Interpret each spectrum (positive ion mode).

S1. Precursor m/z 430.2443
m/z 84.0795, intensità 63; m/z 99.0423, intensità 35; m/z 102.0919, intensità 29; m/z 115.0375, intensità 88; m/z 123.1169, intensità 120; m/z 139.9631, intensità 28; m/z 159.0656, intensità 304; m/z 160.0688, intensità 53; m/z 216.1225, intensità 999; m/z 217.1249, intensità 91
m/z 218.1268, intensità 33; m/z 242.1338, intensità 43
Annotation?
[M+H]+ of C21H35NO8, probably COC(=O)CCC(=O)OCCN1C(C)(C)CC(OC(=O)CCC(=O)OC)CC1(C)C. RT = 3.5 min.
Chance of each structure for C21H35NO8 [M+H]+: COC(=O)CCC(=O)OCCN1C(C)(C)CC(OC(=O)CCC(=O)OC)CC1(C)C, p=78% | not listed, p=22%
Fragment ions: 216.1225 C10H18NO4+ | 159.0656 C7H11O4+ (*CCOC(=O)CCC(=O)OC) | 123.1169 C9H15+

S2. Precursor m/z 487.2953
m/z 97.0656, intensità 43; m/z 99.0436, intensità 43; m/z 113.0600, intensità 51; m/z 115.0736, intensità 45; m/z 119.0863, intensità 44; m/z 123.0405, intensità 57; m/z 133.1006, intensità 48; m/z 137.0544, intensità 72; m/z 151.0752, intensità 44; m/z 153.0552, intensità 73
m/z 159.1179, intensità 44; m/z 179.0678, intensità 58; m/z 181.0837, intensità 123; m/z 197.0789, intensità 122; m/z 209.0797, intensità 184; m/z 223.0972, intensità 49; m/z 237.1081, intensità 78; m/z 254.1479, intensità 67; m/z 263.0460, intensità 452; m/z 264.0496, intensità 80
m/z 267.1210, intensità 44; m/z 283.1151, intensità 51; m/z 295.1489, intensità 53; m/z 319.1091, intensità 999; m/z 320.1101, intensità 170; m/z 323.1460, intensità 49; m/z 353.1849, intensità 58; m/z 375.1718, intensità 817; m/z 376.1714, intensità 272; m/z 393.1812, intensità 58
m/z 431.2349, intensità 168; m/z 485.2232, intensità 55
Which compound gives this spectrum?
[M+H]+ of C29H43O4P; best candidate, uncertain: CC(C)(C)c1cc2c(c(C(C)(C)C)c1)OP(=O)(O)Oc1c(cc(C(C)(C)C)cc1C(C)(C)C)C2. This scan alone may not settle the call. RT = 7.7 min.
Chance of each structure for C29H43O4P [M+H]+: CC(C)(C)c1cc2c(c(C(C)(C)C)c1)OP(=O)(O)Oc1c(cc(C(C)(C)C)cc1C(C)(C)C)C2, p=53% | not listed, p=47%
Fragment ions: 431.2349 C25H36O4P+ loss of C4H8 | 375.1718 C21H28O4P+ | 319.1091 C17H20O4P+ | 263.0460 C13H12O4P+ | 159.1179 C12H15+ | 133.1006 C10H13+ | 119.0863 C9H11+ | 97.0656 C6H9O+

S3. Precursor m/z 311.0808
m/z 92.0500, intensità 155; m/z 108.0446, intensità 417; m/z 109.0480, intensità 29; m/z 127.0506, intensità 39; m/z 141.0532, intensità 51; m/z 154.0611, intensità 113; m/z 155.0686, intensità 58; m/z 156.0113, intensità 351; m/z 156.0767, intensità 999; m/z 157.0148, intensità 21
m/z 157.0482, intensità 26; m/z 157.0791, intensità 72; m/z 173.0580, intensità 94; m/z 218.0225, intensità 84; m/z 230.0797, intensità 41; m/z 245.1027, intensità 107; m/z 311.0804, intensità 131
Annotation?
[M+H]+ of C12H14N4O4S, probably Sulfadimethoxine, COc1cc(NS(=O)(=O)c2ccc(N)cc2)nc(OC)n1. RT = 3.9 min.
Chance of each structure for C12H14N4O4S [M+H]+: Sulfadimethoxine, COc1cc(NS(=O)(=O)c2ccc(N)cc2)nc(OC)n1, p=79% | sulphamoprine, COc1cc(OC)nc(NS(=O)(=O)c2ccc(N)cc2)n1, p=9% | Sulfadoxine, COc1ncnc(NS(=O)(=O)c2ccc(N)cc2)c1OC, p=5% | not listed, p=7%
Fragment ions: 311.0804 precursor | 245.1027 C12H13N4O2+ loss of H2O2S | 218.0225 C6H8N3O4S+ (*S(=O)(=O)Nc1cc(OC)nc(OC)n1) | 156.0767 C6H10N3O2+ (*Nc1cc(OC)nc(OC)n1) | 156.0113 C6H6NO2S+ (*S(=O)(=O)c1ccc(N)cc1) | 154.0611 C6H8N3O2+ (*Nc1cc(OC)nc(OC)n1) | 108.0446 C6H6NO+ | 92.0500 C6H6N+ (*c1ccc(N)cc1)

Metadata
Mass spectrometer: maXis
Method: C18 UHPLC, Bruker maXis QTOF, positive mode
Run type: blank
Project: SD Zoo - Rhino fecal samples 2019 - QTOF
